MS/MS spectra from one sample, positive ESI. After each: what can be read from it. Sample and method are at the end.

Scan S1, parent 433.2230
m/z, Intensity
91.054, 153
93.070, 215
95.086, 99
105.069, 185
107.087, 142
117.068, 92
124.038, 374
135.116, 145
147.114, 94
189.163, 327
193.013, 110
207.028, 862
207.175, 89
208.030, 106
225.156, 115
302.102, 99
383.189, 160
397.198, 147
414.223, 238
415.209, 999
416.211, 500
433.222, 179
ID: Best ion formula, uncertain: C22H34NaO7+. RT 4.9 min.
Assigned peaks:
433.222 = precursor
415.209 = C22H32NaO6+ loss of H2O
207.175 = C14H23O+
207.028 = C10H7O5+
193.013 = C9H5O5+
189.163 = C14H21+
135.116 = C10H15+
105.069 = C8H9+
95.086 = C7H11+
93.070 = C7H9+
91.054 = C7H7+

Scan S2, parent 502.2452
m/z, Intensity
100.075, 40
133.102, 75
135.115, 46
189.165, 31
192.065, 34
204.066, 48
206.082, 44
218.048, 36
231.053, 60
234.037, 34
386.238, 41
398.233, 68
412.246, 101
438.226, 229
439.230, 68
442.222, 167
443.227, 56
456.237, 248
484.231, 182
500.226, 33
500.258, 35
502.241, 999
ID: Best ion formula, uncertain: C27H36NO8+. A better scan would help confirm this. RT 5.0 min.
Assigned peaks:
502.241 = precursor
484.231 = C27H34NO7+ loss of H2O
456.237 = C26H34NO6+ loss of CH2O2
442.222 = C25H32NO6+ loss of C2H4O2
438.226 = C26H32NO5+ loss of CH2O2 + H2O
412.246 = C25H34NO4+ loss of C2H2O4
398.233 = C24H32NO4+ loss of C3H4O4
234.037 = C8H10O8+•
231.053 = C12H9NO4+•
206.082 = C11H12NO3+
204.066 = C11H10NO3+
192.065 = C10H10NO3+
135.115 = C10H15+
133.102 = C10H13+
100.075 = C5H10NO+

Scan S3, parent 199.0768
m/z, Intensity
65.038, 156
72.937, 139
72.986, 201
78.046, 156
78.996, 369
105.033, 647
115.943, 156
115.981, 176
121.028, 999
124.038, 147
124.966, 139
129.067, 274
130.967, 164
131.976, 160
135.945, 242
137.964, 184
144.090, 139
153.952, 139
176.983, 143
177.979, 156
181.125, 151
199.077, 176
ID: Ion C13H11O2+, likely [M+H]+ of C13H10O2; structure open. Much of the strong signal is not assigned to this ion. RT 5.0 min.

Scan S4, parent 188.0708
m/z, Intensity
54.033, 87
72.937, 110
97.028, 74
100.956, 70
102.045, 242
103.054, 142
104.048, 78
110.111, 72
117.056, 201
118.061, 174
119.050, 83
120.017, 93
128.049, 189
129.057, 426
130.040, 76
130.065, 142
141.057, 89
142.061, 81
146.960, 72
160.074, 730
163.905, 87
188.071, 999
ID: Best ion formula, uncertain: C11H10NO2+. A better scan would help confirm this. RT 5.0 min.
Assigned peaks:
188.071 = precursor
160.074 = C10H10NO+ loss of CO
141.057 = C10H7N+•
130.065 = C9H8N+ loss of C2H2O2
129.057 = C9H7N+•
128.049 = C9H6N+ loss of C2H4O2
117.056 = C8H7N+•
103.054 = C8H7+ loss of C3H3NO2
102.045 = C8H6+•
97.028 = C5H5O2+ loss of C6H5N
54.033 = C3H4N+ loss of C8H6O2

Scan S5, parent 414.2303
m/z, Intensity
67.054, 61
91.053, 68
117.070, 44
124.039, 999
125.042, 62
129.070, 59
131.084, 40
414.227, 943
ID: Best ion formula, uncertain: C24H32NO5+. RT 5.1 min.
Assigned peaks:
414.227 = precursor
129.070 = C10H9+
124.039 = C6H6NO2+
117.070 = C9H9+
91.053 = C7H7+
67.054 = C5H7+

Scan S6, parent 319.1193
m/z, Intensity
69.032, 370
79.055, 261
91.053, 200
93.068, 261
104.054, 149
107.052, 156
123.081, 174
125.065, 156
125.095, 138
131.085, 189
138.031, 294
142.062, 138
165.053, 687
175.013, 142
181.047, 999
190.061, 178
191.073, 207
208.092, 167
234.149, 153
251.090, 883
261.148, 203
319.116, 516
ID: Composition C17H19O6+; not identified further. A better scan would help confirm this. Much of the strong signal is not assigned to this ion. RT 5.1 min.

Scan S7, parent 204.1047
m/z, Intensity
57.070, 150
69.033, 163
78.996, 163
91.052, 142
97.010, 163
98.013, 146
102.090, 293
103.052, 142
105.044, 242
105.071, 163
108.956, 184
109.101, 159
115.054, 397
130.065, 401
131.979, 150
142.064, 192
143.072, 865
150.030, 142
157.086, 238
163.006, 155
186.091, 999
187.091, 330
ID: Ion C12H14NO2+, likely [M+H]+ of C12H13NO2; structure open. RT 5.2 min.

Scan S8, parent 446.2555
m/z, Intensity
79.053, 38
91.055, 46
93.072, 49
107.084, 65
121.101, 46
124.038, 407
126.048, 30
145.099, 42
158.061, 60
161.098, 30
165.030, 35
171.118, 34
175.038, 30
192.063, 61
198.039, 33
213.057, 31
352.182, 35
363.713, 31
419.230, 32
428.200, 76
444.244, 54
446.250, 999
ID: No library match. No formula scored well. Small ions: 121.101 C9H13+, 91.055 C7H7+. RT 5.2 min.

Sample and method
Species: Stachybotrys
Acquired on: Xevo G2 Q-Tof
Data set: Stachybotrys at
